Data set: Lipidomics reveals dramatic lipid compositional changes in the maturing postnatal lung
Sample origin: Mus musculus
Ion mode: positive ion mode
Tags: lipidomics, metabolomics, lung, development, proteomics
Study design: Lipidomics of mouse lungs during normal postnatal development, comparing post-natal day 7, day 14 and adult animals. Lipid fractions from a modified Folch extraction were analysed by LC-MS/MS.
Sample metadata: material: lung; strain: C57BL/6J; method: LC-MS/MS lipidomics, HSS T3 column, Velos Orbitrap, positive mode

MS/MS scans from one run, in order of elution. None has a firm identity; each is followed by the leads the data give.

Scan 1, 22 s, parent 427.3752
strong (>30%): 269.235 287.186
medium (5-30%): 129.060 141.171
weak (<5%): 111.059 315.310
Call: The ion is C26H51O4+. This scan alone may not settle the call. Much of the strong signal is not assigned to this ion.

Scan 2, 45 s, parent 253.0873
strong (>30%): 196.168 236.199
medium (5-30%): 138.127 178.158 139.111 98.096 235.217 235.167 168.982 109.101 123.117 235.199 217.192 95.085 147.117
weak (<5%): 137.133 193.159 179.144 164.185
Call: Fragments with one fitting formula: 139.111 C9H15O+, 123.117 C9H15+, 109.101 C8H13+, 95.085 C7H11+. Formula: undetermined. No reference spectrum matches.

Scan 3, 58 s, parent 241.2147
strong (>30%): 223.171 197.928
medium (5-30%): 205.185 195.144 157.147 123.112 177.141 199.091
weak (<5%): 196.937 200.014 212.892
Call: Ion formula probably C15H29O2+. This scan alone may not settle the call. Much of the strong signal is not assigned to this ion.

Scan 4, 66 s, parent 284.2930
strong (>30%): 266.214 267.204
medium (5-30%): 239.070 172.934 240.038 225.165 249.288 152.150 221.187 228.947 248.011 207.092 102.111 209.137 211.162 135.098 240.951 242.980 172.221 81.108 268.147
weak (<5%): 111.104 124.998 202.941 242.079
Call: Ion formula probably C18H38NO+. Much of the strong signal is not assigned to this ion.

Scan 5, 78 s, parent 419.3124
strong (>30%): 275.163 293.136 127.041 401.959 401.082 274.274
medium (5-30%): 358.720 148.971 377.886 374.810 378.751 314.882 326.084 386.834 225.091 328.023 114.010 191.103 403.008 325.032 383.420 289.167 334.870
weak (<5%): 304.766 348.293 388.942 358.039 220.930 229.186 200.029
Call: Ion formula probably C26H43O4+. Much of the strong signal is not assigned to this ion.

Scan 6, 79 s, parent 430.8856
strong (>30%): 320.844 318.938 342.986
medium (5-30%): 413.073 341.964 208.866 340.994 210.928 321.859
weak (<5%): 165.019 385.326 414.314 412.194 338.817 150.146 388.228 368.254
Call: Likely inorganic or metal-containing ion. This scan alone may not settle the call.

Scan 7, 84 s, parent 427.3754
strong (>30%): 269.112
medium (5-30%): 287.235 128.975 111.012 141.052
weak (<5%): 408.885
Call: The ion is C26H51O4+. This scan alone may not settle the call. Much of the strong signal is not assigned to this ion.

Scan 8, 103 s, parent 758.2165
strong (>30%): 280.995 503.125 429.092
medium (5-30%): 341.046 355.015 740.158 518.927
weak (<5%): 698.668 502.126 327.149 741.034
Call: Likely siloxane background ion. This scan alone may not settle the call.
